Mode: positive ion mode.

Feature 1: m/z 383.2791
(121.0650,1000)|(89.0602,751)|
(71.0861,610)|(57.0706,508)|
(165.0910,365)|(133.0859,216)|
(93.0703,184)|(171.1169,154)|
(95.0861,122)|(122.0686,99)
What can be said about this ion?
[M+H]+ of C22H38O5; a weak lead is Triton X-45(n=4), CC(C)(C)CC(C)(C)c1ccc(OCCOCCOCCOCCO)cc1 or something close to it. Confidence 0.50. Elutes at 9.3 min.
Annotated peaks: 57.0706: C4H9+; 71.0861: C5H11+; 93.0703: C7H9+; 95.0861: C7H11+; 121.0650: C8H9O+; 165.0910: C10H13O2+; 171.1169: C13H15+
Possible structures for C22H38O5 [M+H]+ (probability): Triton X-45(n=4), CC(C)(C)CC(C)(C)c1ccc(OCCOCCOCCOCCO)cc1, p=0.20; 2-[2-[2-[2-(4-octylphenoxy)ethoxy]ethoxy]ethoxy]ethanol, CCCCCCCCc1ccc(OCCOCCOCCOCCO)cc1, p=0.08; other, p=0.72

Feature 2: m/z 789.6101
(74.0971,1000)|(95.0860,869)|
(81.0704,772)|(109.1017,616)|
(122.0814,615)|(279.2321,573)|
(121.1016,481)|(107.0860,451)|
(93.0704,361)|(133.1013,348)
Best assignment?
Small ions: 122.0814 C4H12NO3+, 109.1017 C8H13+, 107.0860 C8H11+, 95.0860 C7H11+, 93.0704 C7H9+, 81.0704 C6H9+. No confident formula. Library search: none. Elutes at 9.3 min.

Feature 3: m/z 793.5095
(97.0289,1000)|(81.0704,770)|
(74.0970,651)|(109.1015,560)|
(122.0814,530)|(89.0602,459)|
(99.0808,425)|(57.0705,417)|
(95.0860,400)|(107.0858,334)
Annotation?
Best ion formula, uncertain: C44H73O12+. Confidence 0.79. Elutes at 9.3 min.
Annotated peaks: 57.0705: C4H9+; 81.0704: C6H9+; 95.0860: C7H11+; 97.0289: C5H5O2+; 99.0808: C6H11O+; 107.0858: C8H11+; 109.1015: C8H13+

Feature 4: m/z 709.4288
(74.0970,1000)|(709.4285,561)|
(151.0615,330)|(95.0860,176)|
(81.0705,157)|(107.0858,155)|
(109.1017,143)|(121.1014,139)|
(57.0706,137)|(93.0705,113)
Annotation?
Small ions: 151.0615 C6H7N4O+, 109.1017 C8H13+, 107.0858 C8H11+, 95.0860 C7H11+. No confident formula. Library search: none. Elutes at 9.4 min.

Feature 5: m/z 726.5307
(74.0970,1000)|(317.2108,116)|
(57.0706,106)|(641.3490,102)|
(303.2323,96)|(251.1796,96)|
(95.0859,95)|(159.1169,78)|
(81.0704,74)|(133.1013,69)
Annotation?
Small ions: 95.0859 C7H11+, 81.0704 C6H9+. No confident formula. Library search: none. Elutes at 9.4 min.

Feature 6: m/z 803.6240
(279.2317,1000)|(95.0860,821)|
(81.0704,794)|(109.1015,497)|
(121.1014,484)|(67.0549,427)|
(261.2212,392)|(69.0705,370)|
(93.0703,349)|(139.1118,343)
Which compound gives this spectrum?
Small ions: 139.1118 C9H15O+, 109.1015 C8H13+, 95.0860 C7H11+, 93.0703 C7H9+, 81.0704 C6H9+. No confident formula. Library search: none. Elutes at 9.5 min.

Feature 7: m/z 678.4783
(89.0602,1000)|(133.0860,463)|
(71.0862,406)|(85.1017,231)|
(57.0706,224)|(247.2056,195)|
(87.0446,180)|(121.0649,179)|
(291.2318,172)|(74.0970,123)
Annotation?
[M+NH4]+ of C35H64O11; a weak lead is CCCCCCCCCc1ccc(OCCOCCOCCOCCOCCOCCOCCOCCOCCOCCO)cc1 or something close to it. Confidence 0.51. Elutes at 9.4 min.
Annotated peaks: 57.0706: C4H9+; 71.0862: C5H11+; 85.1017: C6H13+; 87.0446: C4H7O2+; 89.0602: C4H9O2+; 121.0649: C8H9O+; 247.2056: C17H27O+; 291.2318: C19H31O2+
Possible structures for C35H64O11 [M+NH4]+ (probability): CCCCCCCCCc1ccc(OCCOCCOCCOCCOCCOCCOCCOCCOCCOCCO)cc1, p=0.17; CCCCCCC(C)(C)c1ccc(OCCOCCOCCOCCOCCOCCOCCOCCOCCOCCO)cc1, p=0.14; CC(C)CC(C)CC(C)c1ccc(OCCOCCOCCOCCOCCOCCOCCOCCOCCOCCO)cc1, p=0.06; other, p=0.63

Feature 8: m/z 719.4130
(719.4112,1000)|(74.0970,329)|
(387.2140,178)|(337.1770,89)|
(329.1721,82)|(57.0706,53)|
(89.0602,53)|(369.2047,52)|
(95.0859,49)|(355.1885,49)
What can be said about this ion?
Small ions: 95.0859 C7H11+, 89.0602 C4H9O2+. No confident formula. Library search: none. Elutes at 9.3 min.

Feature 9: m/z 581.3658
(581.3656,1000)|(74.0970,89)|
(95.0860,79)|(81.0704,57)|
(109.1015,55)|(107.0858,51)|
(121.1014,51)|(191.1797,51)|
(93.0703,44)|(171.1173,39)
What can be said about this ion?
Composition C30H54NaO9+; not identified further. This ion alone may not settle the call. Confidence 0.96. Elutes at 9.4 min.
Annotated peaks: 81.0704: C6H9+; 93.0703: C7H9+; 95.0860: C7H11+; 107.0858: C8H11+; 109.1015: C8H13+; 171.1173: C13H15+; 191.1797: C14H23+; 581.3656: C30H54NaO9+ precursor

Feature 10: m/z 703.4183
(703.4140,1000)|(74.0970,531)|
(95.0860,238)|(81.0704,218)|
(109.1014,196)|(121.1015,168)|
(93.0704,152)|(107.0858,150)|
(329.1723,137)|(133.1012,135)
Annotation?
Small ions: 109.1014 C8H13+, 107.0858 C8H11+, 95.0860 C7H11+, 93.0704 C7H9+, 81.0704 C6H9+. No confident formula. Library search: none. Elutes at 9.3 min.

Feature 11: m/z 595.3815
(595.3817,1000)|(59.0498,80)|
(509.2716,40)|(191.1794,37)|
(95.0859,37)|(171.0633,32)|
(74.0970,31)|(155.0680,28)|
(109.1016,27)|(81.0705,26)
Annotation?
Small ions: 109.1016 C8H13+, 95.0859 C7H11+. No confident formula. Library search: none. Elutes at 9.5 min.

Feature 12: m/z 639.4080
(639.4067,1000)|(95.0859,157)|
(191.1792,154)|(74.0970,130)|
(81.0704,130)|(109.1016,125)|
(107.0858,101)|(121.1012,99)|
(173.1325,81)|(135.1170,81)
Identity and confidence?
[M+Na]+ of C33H60O10; a weak lead is Nonoxynol-9, CCCCCCCCCc1ccc(OCCOCCOCCOCCOCCOCCOCCOCCOCCO)cc1 or something close to it. This ion alone may not settle the call. Confidence 0.69. Elutes at 9.5 min.
Annotated peaks: 81.0704: C6H9+; 95.0859: C7H11+; 107.0858: C8H11+; 109.1016: C8H13+; 173.1325: C13H17+; 191.1792: C14H23+; 639.4067: C33H60NaO10+ precursor

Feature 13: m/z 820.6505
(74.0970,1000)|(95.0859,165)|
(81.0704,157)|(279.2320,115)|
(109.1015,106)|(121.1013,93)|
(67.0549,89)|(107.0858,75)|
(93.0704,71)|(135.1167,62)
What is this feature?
Small ions: 109.1015 C8H13+, 107.0858 C8H11+, 95.0859 C7H11+, 93.0704 C7H9+, 81.0704 C6H9+. No confident formula. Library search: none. Elutes at 9.5 min.

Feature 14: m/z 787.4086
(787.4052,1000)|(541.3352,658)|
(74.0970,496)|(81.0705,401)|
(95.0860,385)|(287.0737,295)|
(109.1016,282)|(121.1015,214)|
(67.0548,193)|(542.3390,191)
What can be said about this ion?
Ion C37H64NaO16+, likely [M+Na]+ of C37H64O16; structure open. This ion alone may not settle the call. Confidence 0.85. Elutes at 9.4 min.
Annotated peaks: 67.0548: C5H7+; 81.0705: C6H9+; 95.0860: C7H11+; 109.1016: C8H13+; 287.0737: C10H16NaO8+; 541.3352: C27H50NaO9+; 787.4052: C37H64NaO16+ precursor

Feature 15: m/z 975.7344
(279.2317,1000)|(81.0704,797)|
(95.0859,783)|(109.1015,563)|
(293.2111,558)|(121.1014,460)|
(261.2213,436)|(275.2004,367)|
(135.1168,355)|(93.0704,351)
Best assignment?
Small ions: 109.1015 C8H13+, 95.0859 C7H11+, 93.0704 C7H9+, 81.0704 C6H9+. No confident formula. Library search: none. Elutes at 9.5 min.

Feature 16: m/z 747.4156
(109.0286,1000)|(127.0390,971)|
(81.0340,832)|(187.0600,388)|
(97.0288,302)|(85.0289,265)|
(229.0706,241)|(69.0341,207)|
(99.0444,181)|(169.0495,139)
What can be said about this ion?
Best ion formula, uncertain: C37H63O15+. This ion alone may not settle the call. Confidence 0.84. Elutes at 9.4 min.
Annotated peaks: 69.0341: C4H5O+; 81.0340: C5H5O+; 85.0289: C4H5O2+; 97.0288: C5H5O2+; 99.0444: C5H7O2+; 109.0286: C6H5O2+; 127.0390: C6H7O3+; 169.0495: C8H9O4+; 187.0600: C8H11O5+; 229.0706: C10H13O6+

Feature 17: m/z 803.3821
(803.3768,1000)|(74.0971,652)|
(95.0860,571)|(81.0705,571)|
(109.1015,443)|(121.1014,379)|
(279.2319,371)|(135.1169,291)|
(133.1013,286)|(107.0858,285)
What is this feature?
Small ions: 109.1015 C8H13+, 107.0858 C8H11+, 95.0860 C7H11+. No confident formula. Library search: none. Elutes at 9.4 min.

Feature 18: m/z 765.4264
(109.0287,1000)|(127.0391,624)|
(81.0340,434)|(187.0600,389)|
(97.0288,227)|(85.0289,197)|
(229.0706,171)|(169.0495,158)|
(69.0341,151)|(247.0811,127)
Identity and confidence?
Best ion formula, uncertain: C37H65O16+. Confidence 0.90. Elutes at 9.4 min.
Annotated peaks: 69.0341: C4H5O+; 81.0340: C5H5O+; 85.0289: C4H5O2+; 97.0288: C5H5O2+; 109.0287: C6H5O2+; 127.0391: C6H7O3+; 169.0495: C8H9O4+; 187.0600: C8H11O5+; 229.0706: C10H13O6+; 247.0811: C10H15O7+

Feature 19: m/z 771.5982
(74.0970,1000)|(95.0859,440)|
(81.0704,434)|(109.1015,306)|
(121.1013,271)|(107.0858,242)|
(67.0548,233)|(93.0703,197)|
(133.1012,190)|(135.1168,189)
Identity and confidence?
Small ions: 109.1015 C8H13+, 107.0858 C8H11+, 95.0859 C7H11+, 93.0703 C7H9+, 81.0704 C6H9+. No confident formula. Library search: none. Elutes at 9.4 min.

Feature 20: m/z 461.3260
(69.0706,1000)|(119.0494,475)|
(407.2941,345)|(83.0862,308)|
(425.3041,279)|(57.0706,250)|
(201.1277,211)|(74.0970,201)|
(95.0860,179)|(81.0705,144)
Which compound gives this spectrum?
Ion C28H45O5+, likely [M+H]+ of C28H44O5; structure open. Likely class: Steroids and steroid derivatives. Confidence 0.85. Elutes at 9.4 min.
Annotated peaks: 57.0706: C4H9+; 69.0706: C5H9+; 81.0705: C6H9+; 83.0862: C6H11+; 95.0860: C7H11+; 119.0494: C8H7O+; 201.1277: C14H17O+; 407.2941: C28H39O2+ (3 H2O lost)

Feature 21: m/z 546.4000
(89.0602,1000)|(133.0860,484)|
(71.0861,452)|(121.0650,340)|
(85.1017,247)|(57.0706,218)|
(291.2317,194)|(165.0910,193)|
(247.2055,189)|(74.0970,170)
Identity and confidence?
[M+NH4]+ of C29H52O8; best candidate, uncertain: CCCCCCCCCc1ccc(OCCOCCOCCOCCOCCOCCOCCO)cc1. Likely class: Phenol ethers. Confidence 0.53. Elutes at 9.5 min.
Annotated peaks: 57.0706: C4H9+; 71.0861: C5H11+; 85.1017: C6H13+; 121.0650: C8H9O+; 165.0910: C10H13O2+; 247.2055: C17H27O+; 291.2317: C19H31O2+
Possible structures for C29H52O8 [M+NH4]+ (probability): CCCCCCCCCc1ccc(OCCOCCOCCOCCOCCOCCOCCO)cc1, p=0.53; CCCCCCC(C)(C)c1ccc(OCCOCCOCCOCCOCCOCCOCCO)cc1, p=0.09; CCC(C)CCC(CC)c1ccc(OCCOCCOCCOCCOCCOCCOCCO)cc1, p=0.04; other, p=0.34

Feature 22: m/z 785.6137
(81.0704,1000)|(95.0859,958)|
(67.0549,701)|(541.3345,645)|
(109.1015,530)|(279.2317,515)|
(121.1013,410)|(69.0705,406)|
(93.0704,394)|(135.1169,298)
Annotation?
Small ions: 109.1015 C8H13+, 95.0859 C7H11+, 93.0704 C7H9+, 81.0704 C6H9+. No confident formula. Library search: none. Elutes at 9.5 min.

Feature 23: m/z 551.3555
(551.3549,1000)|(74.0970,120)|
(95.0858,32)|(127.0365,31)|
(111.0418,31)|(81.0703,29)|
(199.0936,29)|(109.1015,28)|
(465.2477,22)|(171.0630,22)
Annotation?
Composition C29H52NaO8+; not identified further. Likely class: Phenol ethers. This ion alone may not settle the call. Confidence 0.98. Elutes at 9.5 min.
Annotated peaks: 81.0703: C6H9+; 95.0858: C7H11+; 109.1015: C8H13+; 111.0418: C4H8NaO2+; 127.0365: C4H8NaO3+; 171.0630: C6H12NaO4+; 199.0936: C8H16NaO4+; 465.2477: C23H38NaO8+ (C6H14 lost); 551.3549: C29H52NaO8+ precursor

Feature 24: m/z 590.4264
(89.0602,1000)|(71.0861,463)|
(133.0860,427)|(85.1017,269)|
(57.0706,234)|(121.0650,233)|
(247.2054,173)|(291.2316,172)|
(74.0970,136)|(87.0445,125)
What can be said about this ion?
[M+NH4]+ of C31H56O9; a weak lead is CCCCCCCCCc1ccc(OCCOCCOCCOCCOCCOCCOCCOCCO)cc1 or something close to it. Likely class: Phenol ethers. Confidence 0.52. Elutes at 9.4 min.
Annotated peaks: 57.0706: C4H9+; 71.0861: C5H11+; 85.1017: C6H13+; 87.0445: C4H7O2+; 121.0650: C8H9O+; 247.2054: C17H27O+; 291.2316: C19H31O2+
Possible structures for C31H56O9 [M+NH4]+ (probability): CCCCCCCCCc1ccc(OCCOCCOCCOCCOCCOCCOCCOCCO)cc1, p=0.42; CCCCCCC(C)(C)c1ccc(OCCOCCOCCOCCOCCOCCOCCOCCO)cc1, p=0.07; CCC(C)CCC(CC)c1ccc(OCCOCCOCCOCCOCCOCCOCCOCCO)cc1, p=0.03; other, p=0.48

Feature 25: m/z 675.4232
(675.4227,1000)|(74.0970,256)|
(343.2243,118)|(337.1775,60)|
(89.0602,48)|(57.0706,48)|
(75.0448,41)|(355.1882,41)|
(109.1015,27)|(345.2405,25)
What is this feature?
Small ions: 109.1015 C8H13+, 89.0602 C4H9O2+. No confident formula. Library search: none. Elutes at 9.3 min.

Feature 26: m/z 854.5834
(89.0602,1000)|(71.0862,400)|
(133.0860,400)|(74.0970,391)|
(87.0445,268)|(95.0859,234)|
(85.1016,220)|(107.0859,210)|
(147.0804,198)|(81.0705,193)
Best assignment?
Best ion formula, uncertain: C43H84NO15+. Confidence 0.58. Elutes at 9.3 min.
Annotated peaks: 71.0862: C5H11+; 81.0705: C6H9+; 85.1016: C6H13+; 87.0445: C4H7O2+; 89.0602: C4H9O2+; 95.0859: C7H11+; 107.0859: C8H11+; 147.0804: C10H11O+

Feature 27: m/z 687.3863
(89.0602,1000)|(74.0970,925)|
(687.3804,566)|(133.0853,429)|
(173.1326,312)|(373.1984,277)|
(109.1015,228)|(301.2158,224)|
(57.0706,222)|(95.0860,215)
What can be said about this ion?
Small ions: 173.1326 C13H17+, 109.1015 C8H13+, 95.0860 C7H11+, 89.0602 C4H9O2+. No confident formula. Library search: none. Elutes at 9.4 min.

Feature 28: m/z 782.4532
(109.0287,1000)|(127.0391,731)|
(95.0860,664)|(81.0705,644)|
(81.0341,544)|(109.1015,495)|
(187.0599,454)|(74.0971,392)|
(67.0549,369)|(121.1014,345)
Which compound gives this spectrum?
Best ion formula, uncertain: C37H68NO16+. This scan alone may not settle the call. Confidence 0.90. Elutes at 9.5 min.
Annotated peaks: 67.0549: C5H7+; 81.0341: C5H5O+; 81.0705: C6H9+; 95.0860: C7H11+; 109.0287: C6H5O2+; 109.1015: C8H13+; 127.0391: C6H7O3+; 187.0599: C8H11O5+

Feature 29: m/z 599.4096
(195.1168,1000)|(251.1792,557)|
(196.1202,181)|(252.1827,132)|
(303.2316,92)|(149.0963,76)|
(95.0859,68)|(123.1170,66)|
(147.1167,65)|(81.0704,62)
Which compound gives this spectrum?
Best ion formula, uncertain: C40H55O4+. Confidence 0.77. Elutes at 9.4 min.
Annotated peaks: 81.0704: C6H9+; 95.0859: C7H11+; 149.0963: C10H13O+; 195.1168: C15H15+; 251.1792: C19H23+; 303.2316: C20H31O2+

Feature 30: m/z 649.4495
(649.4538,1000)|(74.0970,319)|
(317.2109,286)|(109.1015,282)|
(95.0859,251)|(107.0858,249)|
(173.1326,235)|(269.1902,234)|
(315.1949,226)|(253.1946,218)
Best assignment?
Best ion formula, uncertain: C32H66NaO11+. This ion alone may not settle the call. Confidence 0.74. Elutes at 9.6 min.
Annotated peaks: 95.0859: C7H11+; 107.0858: C8H11+; 109.1015: C8H13+; 173.1326: C13H17+; 253.1946: C19H25+; 269.1902: C19H25O+; 315.1949: C20H27O3+; 317.2109: C20H29O3+; 649.4538: C32H66NaO11+ precursor

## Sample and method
Source given for the study: environmental samples
Acquired on: Q Exactive HF
Preparation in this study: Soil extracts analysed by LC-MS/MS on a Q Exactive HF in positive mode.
Setting: forest
Method: positive mode LC-MS/MS, Q Exactive HF
Material: forest soil
Title: Tuebingen Forest Soil Meta-Metabolome
